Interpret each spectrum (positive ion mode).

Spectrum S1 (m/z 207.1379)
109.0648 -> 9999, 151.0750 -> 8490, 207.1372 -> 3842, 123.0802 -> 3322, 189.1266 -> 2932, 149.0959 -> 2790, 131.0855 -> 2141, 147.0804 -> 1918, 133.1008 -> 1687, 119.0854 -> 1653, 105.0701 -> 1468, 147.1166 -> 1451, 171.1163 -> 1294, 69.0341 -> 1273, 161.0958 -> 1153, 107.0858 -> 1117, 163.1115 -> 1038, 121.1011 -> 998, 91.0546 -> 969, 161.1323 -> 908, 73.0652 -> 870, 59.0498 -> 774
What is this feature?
Likely formula C13H18O2 ([M+H]+, ion C13H19O2+). Retention time: 1.7 min.
Possible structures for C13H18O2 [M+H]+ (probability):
CC1=CCC2(O1)C(C)=CC(=O)CC2(C)C: 0.09
3,5,5-trimethyl-4-[(E)-3-oxobut-1-enyl]cyclohex-2-en-1-one, CC(=O)C=CC1C(C)=CC(=O)CC1(C)C: 0.05
not listed: 0.86
Peak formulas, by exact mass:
59.0498 = C3H7O+
69.0341 = C4H5O+
73.0652 = C4H9O+
91.0546 = C7H7+
105.0701 = C8H9+
107.0858 = C8H11+
109.0648 = C7H9O+ (C6H10O lost)
119.0854 = C9H11+ (C4H8O2 lost)
121.1011 = C9H13+ (C4H6O2 lost)
123.0802 = C8H11O+ (C5H8O lost)
131.0855 = C10H11+ (C3H8O2 lost)
133.1008 = C10H13+ (C3H6O2 lost)
147.0804 = C10H11O+ (C3H8O lost)
147.1166 = C11H15+ (C2H4O2 lost)
149.0959 = C10H13O+ (C3H6O lost)
151.0750 = C9H11O2+ (C4H8 lost)
161.0958 = C11H13O+ (C2H6O lost)
161.1323 = C12H17+ (CH2O2 lost)
163.1115 = C11H15O+ (C2H4O lost)
207.1372 = C13H19O2+ precursor

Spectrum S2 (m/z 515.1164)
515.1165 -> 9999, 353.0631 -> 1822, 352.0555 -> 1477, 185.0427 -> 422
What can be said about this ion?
[M+Na]+ of C23H24O12; a weak lead is Flavoyadorinin A, COc1cc(O)c2c(=O)c(OC3OC(CO)C(O)C(O)C3O)c(-c3ccc(O)c(OC)c3)oc2c1 or something close to it. Retention time: 2.5 min.
Peak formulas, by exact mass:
185.0427 = C6H10NaO5+
352.0555 = C17H13NaO7+•
353.0631 = C17H14NaO7+
515.1165 = C23H24NaO12+ precursor

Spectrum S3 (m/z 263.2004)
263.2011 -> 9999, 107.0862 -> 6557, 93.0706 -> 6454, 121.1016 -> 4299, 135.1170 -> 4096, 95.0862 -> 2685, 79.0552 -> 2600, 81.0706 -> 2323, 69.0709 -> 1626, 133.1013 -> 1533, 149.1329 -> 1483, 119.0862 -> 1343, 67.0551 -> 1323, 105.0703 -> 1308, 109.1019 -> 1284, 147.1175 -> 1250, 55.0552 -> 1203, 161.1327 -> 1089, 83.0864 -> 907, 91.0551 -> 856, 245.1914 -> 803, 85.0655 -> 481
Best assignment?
A weak lead: FA 17:3;O, C17H28O3, [M+H-H2O]+. Retention time: 3.2 min.
Peak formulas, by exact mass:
55.0552 = C4H7+
67.0551 = C5H7+
69.0709 = C5H9+
79.0552 = C6H7+
81.0706 = C6H9+
83.0864 = C6H11+
85.0655 = C5H9O+
91.0551 = C7H7+
93.0706 = C7H9+
95.0862 = C7H11+
105.0703 = C8H9+
107.0862 = C8H11+
109.1019 = C8H13+
119.0862 = C9H11+
121.1016 = C9H13+
133.1013 = C10H13+
135.1170 = C10H15+
147.1175 = C11H15+
149.1329 = C11H17+
161.1327 = C12H17+
245.1914 = C17H25O+ (H2O lost)
263.2011 = C17H27O2+ precursor

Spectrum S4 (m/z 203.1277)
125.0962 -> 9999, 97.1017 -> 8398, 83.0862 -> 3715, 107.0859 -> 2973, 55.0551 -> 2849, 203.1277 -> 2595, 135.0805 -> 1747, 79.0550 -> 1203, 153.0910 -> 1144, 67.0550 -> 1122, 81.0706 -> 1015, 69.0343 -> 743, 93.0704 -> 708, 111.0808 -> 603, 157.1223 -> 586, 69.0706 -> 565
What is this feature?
[M+H]+ of C10H18O4; best candidate, uncertain: COC(=O)CCCCCCCC(=O)O. Retention time: 2.6 min.
Possible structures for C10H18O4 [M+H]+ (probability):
COC(=O)CCCCCCCC(=O)O: 0.66
Sebacic acid, O=C(O)CCCCCCCCC(=O)O: 0.09
not listed: 0.25
Peak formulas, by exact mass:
55.0551 = C4H7+
67.0550 = C5H7+
69.0343 = C4H5O+
69.0706 = C5H9+
79.0550 = C6H7+
81.0706 = C6H9+
83.0862 = C6H11+
93.0704 = C7H9+
97.1017 = C7H13+
107.0859 = C8H11+ (C2H8O4 lost)
111.0808 = C7H11O+ (C3H8O3 lost)
125.0962 = C8H13O+ (C2H6O3 lost)
135.0805 = C9H11O+ (CH8O3 lost)
153.0910 = C9H13O2+ (CH6O2 lost)
157.1223 = C9H17O2+ (CH2O2 lost)
203.1277 = C10H19O4+ precursor

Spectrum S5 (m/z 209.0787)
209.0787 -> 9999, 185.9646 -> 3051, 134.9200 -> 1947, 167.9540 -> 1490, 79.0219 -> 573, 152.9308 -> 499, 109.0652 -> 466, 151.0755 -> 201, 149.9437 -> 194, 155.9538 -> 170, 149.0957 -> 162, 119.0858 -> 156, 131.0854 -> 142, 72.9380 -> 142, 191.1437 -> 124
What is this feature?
The ion is C9H14NaO4+. Another ion of the same compound would help confirm this. Retention time: 1.3 min.

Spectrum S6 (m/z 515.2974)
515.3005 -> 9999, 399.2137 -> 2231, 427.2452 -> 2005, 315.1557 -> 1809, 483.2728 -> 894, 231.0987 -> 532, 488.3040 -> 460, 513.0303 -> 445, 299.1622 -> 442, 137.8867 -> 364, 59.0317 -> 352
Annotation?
Losses from the precursor: CH4O to 483.2728. Formula candidates: C25H43N2O9+ (72% of fragment height). Retention time: 3.2 min.

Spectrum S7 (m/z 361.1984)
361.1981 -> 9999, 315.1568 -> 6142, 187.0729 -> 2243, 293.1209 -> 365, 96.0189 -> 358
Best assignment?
Tentative composition C19H30NaO5+. Retention time: 4.4 min.
Peak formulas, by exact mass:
187.0729 = C10H12NaO2+
315.1568 = C17H24NaO4+ (C2H6O lost)
361.1981 = C19H30NaO5+ precursor

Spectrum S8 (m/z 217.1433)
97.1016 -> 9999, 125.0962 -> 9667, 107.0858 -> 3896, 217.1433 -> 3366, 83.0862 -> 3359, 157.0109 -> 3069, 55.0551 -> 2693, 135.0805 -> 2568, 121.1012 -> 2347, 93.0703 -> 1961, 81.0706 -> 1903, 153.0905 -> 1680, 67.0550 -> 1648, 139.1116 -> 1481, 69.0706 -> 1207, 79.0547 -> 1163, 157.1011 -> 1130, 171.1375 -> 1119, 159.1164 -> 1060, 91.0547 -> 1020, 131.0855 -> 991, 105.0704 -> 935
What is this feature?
[M+H]+ of C11H20O4; a weak lead is 10-Methoxy-10-oxodecanoic acid, COC(=O)CCCCCCCCC(=O)O or something close to it. Retention time: 3.0 min.
Possible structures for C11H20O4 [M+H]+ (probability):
Dimethyl azelate, COC(=O)CCCCCCCC(=O)OC: 0.16
azelaic acid monoethyl ester, CCOC(=O)CCCCCCCC(=O)O: 0.07
10-Methoxy-10-oxodecanoic acid, COC(=O)CCCCCCCCC(=O)O: 0.06
not listed: 0.71
Peak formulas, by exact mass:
55.0551 = C4H7+
67.0550 = C5H7+
69.0706 = C5H9+
79.0547 = C6H7+
81.0706 = C6H9+
83.0862 = C6H11+
91.0547 = C7H7+
93.0703 = C7H9+
97.1016 = C7H13+
105.0704 = C8H9+
107.0858 = C8H11+
121.1012 = C9H13+ (C2H8O4 lost)
125.0962 = C8H13O+ (C3H8O3 lost)
131.0855 = C10H11+ (CH10O4 lost)
135.0805 = C9H11O+ (C2H10O3 lost)
139.1116 = C9H15O+ (C2H6O3 lost)
153.0905 = C9H13O2+ (C2H8O2 lost)
217.1433 = C11H21O4+ precursor

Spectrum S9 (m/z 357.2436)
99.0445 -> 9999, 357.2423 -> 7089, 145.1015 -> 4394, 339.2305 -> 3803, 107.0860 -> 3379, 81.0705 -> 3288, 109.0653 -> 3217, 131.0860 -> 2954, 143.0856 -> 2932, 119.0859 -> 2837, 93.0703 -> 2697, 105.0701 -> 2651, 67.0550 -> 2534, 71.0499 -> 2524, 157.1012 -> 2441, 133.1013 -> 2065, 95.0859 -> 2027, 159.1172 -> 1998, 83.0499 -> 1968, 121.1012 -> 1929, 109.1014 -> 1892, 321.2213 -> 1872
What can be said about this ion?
Tentative composition C23H33O3+. May be an in-source fragment. Retention time: 2.7 min.
Peak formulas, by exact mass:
67.0550 = C5H7+
71.0499 = C4H7O+
81.0705 = C6H9+
83.0499 = C5H7O+
93.0703 = C7H9+
95.0859 = C7H11+
99.0445 = C5H7O2+
105.0701 = C8H9+
107.0860 = C8H11+
109.0653 = C7H9O+
109.1014 = C8H13+
119.0859 = C9H11+
121.1012 = C9H13+
131.0860 = C10H11+
133.1013 = C10H13+
143.0856 = C11H11+
145.1015 = C11H13+
157.1012 = C12H13+
159.1172 = C12H15+
321.2213 = C23H29O+ (2 H2O lost)
357.2423 = C23H33O3+ precursor

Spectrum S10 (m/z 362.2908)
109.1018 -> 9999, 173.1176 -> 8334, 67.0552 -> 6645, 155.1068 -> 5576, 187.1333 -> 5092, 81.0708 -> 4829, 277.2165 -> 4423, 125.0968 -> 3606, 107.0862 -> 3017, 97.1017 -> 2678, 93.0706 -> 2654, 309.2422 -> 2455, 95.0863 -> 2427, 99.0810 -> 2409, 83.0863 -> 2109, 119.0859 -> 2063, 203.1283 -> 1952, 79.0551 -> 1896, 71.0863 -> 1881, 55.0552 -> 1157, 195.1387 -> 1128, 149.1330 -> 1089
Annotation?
Likely formula C19H36O5 ([M+NH4]+, ion C19H40NO5+). Retention time: 3.5 min.
Peak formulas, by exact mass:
55.0552 = C4H7+
67.0552 = C5H7+
71.0863 = C5H11+
79.0551 = C6H7+
81.0708 = C6H9+
83.0863 = C6H11+
93.0706 = C7H9+
95.0863 = C7H11+
97.1017 = C7H13+
99.0810 = C6H11O+
107.0862 = C8H11+
109.1018 = C8H13+
119.0859 = C9H11+
125.0968 = C8H13O+
149.1330 = C11H17+
155.1068 = C9H15O2+
173.1176 = C9H17O3+
187.1333 = C10H19O3+
195.1387 = C12H19O2+
203.1283 = C10H19O4+
277.2165 = C18H29O2+ (CH11NO3 lost)
309.2422 = C19H33O3+ (2 H2O + NH3 lost)

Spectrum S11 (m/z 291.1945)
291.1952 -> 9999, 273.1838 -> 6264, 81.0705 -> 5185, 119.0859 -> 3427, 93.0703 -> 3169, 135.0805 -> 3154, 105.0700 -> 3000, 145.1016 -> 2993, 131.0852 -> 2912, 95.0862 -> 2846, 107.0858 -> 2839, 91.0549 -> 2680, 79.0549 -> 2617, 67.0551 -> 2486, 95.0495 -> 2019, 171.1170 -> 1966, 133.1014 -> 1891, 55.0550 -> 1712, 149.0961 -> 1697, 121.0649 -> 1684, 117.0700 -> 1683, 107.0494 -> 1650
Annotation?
The ion is C18H27O3+. Retention time: 3.8 min.
Peak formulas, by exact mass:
55.0550 = C4H7+
67.0551 = C5H7+
79.0549 = C6H7+
81.0705 = C6H9+
91.0549 = C7H7+
93.0703 = C7H9+
95.0495 = C6H7O+
95.0862 = C7H11+
105.0700 = C8H9+
107.0494 = C7H7O+
107.0858 = C8H11+
117.0700 = C9H9+
119.0859 = C9H11+
121.0649 = C8H9O+
131.0852 = C10H11+
133.1014 = C10H13+
135.0805 = C9H11O+
145.1016 = C11H13+
149.0961 = C10H13O+
171.1170 = C13H15+
291.1952 = C18H27O3+ precursor

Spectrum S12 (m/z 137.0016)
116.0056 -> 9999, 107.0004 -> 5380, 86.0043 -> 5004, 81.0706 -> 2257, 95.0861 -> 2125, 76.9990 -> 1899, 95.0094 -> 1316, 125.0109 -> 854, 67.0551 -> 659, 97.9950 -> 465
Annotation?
Unknown. Retention time: 1.4 min.

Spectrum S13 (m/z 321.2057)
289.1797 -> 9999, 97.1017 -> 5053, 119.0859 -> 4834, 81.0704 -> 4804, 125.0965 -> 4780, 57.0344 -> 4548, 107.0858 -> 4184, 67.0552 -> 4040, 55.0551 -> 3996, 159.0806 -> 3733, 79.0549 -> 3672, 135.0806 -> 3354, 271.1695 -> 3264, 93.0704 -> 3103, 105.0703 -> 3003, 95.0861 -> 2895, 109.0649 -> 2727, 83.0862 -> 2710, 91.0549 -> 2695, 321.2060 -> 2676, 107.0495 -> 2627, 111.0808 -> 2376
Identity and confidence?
A weak lead: FA 18:5;O2 methyl ester, C19H28O4, [M+H]+. Retention time: 4.3 min.
Peak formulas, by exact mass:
55.0551 = C4H7+
57.0344 = C3H5O+
67.0552 = C5H7+
79.0549 = C6H7+
81.0704 = C6H9+
83.0862 = C6H11+
91.0549 = C7H7+
93.0704 = C7H9+
95.0861 = C7H11+
97.1017 = C7H13+
105.0703 = C8H9+
107.0495 = C7H7O+
107.0858 = C8H11+
109.0649 = C7H9O+
111.0808 = C7H11O+
119.0859 = C9H11+
125.0965 = C8H13O+
135.0806 = C9H11O+
159.0806 = C11H11O+
271.1695 = C18H23O2+ (CH6O2 lost)
289.1797 = C18H25O3+ (CH4O lost)
321.2060 = C19H29O4+ precursor

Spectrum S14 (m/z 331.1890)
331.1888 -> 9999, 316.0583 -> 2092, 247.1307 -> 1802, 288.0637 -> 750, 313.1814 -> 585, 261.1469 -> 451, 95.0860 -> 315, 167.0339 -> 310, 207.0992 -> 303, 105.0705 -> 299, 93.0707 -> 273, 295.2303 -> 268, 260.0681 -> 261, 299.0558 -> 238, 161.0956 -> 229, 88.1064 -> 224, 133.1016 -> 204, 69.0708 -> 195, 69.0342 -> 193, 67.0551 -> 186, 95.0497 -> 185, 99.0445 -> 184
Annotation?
Low-mass fragments fit 133.1016 C10H13+, 105.0705 C8H9+, 99.0445 C5H7O2+, 95.0860 C7H11+, 95.0497 C6H7O+, 93.0707 C7H9+, 69.0708 C5H9+, 69.0342 C4H5O+, 67.0551 C5H7+. Retention time: 3.5 min.

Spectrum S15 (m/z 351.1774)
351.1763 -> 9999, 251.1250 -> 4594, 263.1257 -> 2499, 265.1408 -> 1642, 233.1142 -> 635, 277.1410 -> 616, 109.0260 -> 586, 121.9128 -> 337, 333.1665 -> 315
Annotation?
Formula candidates: C14H27N2O8+ (84% of fragment height). Retention time: 2.0 min.

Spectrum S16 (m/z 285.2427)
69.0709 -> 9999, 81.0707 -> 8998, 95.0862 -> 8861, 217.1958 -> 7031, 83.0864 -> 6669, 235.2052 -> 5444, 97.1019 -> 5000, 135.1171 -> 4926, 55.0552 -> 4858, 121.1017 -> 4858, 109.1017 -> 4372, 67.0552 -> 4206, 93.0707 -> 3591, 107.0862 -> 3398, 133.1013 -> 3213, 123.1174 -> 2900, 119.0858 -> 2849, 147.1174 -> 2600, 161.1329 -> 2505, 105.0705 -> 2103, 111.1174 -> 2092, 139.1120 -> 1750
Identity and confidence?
The ion is C17H33O3+. Likely class: Fatty Acyls. Retention time: 3.7 min.
Peak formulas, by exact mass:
55.0552 = C4H7+
67.0552 = C5H7+
69.0709 = C5H9+
81.0707 = C6H9+
83.0864 = C6H11+
93.0707 = C7H9+
95.0862 = C7H11+
97.1019 = C7H13+
105.0705 = C8H9+
107.0862 = C8H11+
109.1017 = C8H13+
111.1174 = C8H15+
119.0858 = C9H11+
121.1017 = C9H13+
123.1174 = C9H15+
133.1013 = C10H13+
135.1171 = C10H15+
139.1120 = C9H15O+
147.1174 = C11H15+
217.1958 = C16H25+ (CH8O3 lost)
235.2052 = C16H27O+ (CH6O2 lost)

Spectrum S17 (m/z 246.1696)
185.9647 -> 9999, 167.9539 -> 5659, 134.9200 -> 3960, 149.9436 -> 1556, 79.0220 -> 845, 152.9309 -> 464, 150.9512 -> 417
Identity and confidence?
Tentative composition C12H24NO4+. Much of the strong signal is not assigned to this ion. Retention time: 2.0 min.

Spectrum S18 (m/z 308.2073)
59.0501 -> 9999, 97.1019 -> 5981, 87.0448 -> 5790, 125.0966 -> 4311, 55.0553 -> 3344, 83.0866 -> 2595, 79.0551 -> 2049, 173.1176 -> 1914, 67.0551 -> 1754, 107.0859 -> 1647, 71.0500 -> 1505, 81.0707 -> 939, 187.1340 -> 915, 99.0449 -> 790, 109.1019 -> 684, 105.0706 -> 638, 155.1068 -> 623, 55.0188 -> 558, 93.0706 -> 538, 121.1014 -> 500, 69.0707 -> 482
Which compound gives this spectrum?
Formula candidates: C14H30NO6+ (93% of fragment height). The first would be C14H26O6 as [M+NH4]+. Assuming C14H30NO6+: fragments: 187.1340 C10H19O3+, 173.1176 C9H17O3+, 155.1068 C9H15O2+, 125.0966 C8H13O+, 121.1014 C9H13+, 109.1019 C8H13+, 107.0859 C8H11+, 105.0706 C8H9+, 99.0449 C5H7O2+, 97.1019 C7H13+, 93.0706 C7H9+, 87.0448 C4H7O2+, 83.0866 C6H11+, 81.0707 C6H9+, 79.0551 C6H7+, 71.0500 C4H7O+, 69.0707 C5H9+, 67.0551 C5H7+, 59.0501 C3H7O+, 55.0553 C4H7+, 55.0188 C3H3O+. Retention time: 3.3 min.

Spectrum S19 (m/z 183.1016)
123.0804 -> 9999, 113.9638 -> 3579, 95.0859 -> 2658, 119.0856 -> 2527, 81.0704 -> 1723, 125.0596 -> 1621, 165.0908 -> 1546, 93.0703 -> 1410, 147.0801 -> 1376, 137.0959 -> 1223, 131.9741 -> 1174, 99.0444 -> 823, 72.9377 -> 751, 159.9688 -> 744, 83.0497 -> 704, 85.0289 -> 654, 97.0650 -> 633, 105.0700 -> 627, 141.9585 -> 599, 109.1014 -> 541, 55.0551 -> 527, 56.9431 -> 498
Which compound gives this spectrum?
Likely formula C10H14O3 ([M+H]+, ion C10H15O3+). Retention time: 1.9 min.
Peak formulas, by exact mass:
55.0551 = C4H7+
81.0704 = C6H9+
83.0497 = C5H7O+
85.0289 = C4H5O2+ (C6H10O lost)
93.0703 = C7H9+ (C3H6O3 lost)
95.0859 = C7H11+ (C3H4O3 lost)
97.0650 = C6H9O+ (C4H6O2 lost)
99.0444 = C5H7O2+ (C5H8O lost)
105.0700 = C8H9+ (C2H6O3 lost)
109.1014 = C8H13+ (C2H2O3 lost)
119.0856 = C9H11+ (CH2O2 + H2O lost)
123.0804 = C8H11O+ (C2H4O2 lost)
125.0596 = C7H9O2+ (C3H6O lost)
137.0959 = C9H13O+ (CH2O2 lost)
147.0801 = C10H11O+ (2 H2O lost)
165.0908 = C10H13O2+ (H2O lost)

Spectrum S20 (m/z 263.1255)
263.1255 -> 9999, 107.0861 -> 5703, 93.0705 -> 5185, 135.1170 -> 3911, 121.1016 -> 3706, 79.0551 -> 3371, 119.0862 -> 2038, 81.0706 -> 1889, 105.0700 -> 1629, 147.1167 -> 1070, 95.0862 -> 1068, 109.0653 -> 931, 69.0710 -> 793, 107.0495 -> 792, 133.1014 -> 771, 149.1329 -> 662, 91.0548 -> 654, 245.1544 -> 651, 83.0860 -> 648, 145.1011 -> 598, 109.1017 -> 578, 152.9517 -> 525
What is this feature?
Tentative composition C13H20NaO4+. Another ion of the same compound would help confirm this. Retention time: 3.2 min.
Peak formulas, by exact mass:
69.0710 = C5H9+
79.0551 = C6H7+
81.0706 = C6H9+
83.0860 = C6H11+
91.0548 = C7H7+
93.0705 = C7H9+
95.0862 = C7H11+
105.0700 = C8H9+
107.0495 = C7H7O+
107.0861 = C8H11+
109.0653 = C7H9O+
109.1017 = C8H13+
119.0862 = C9H11+
121.1016 = C9H13+
133.1014 = C10H13+
135.1170 = C10H15+
145.1011 = C11H13+
147.1167 = C11H15+
149.1329 = C11H17+
263.1255 = C13H20NaO4+ precursor

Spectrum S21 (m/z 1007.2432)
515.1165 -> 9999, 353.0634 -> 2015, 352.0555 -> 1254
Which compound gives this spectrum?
Tentative composition C46H48NaO24+. Retention time: 2.5 min.
Peak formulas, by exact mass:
352.0555 = C17H13NaO7+•
353.0634 = C17H14NaO7+

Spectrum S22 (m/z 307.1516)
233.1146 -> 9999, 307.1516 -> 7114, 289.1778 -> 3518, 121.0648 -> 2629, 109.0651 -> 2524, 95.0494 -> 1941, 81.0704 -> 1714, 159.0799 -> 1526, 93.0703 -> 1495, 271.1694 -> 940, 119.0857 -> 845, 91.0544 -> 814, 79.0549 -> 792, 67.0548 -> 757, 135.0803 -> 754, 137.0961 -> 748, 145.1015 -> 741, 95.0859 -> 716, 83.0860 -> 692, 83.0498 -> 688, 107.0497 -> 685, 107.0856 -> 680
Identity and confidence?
Tentative composition C15H24NaO5+. Retention time: 2.2 min.
Peak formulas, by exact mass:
67.0548 = C5H7+
79.0549 = C6H7+
81.0704 = C6H9+
83.0498 = C5H7O+
83.0860 = C6H11+
91.0544 = C7H7+
93.0703 = C7H9+
95.0494 = C6H7O+
95.0859 = C7H11+
107.0497 = C7H7O+
107.0856 = C8H11+
109.0651 = C7H9O+
119.0857 = C9H11+
121.0648 = C8H9O+
135.0803 = C9H11O+
137.0961 = C9H13O+
145.1015 = C11H13+
233.1146 = C12H18NaO3+ (C3H6O2 lost)
307.1516 = C15H24NaO5+ precursor

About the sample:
Species: Malleastrum horokoke
Mass spectrometer: Q Exactive
Study design: A toy ecometabolomics dataset of leaf extracts from many tropical plant species, each species sampled once or twice. It was built for a workshop on synthesising plant metabolomics with biodiversity and ecology. There is no treatment contrast.
Extract: ethyl acetate (100%)
Material: leaves
Method: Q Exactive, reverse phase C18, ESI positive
Study: sdiv ecometabolomics toydataset
Keywords: ecometabolomics
Accession: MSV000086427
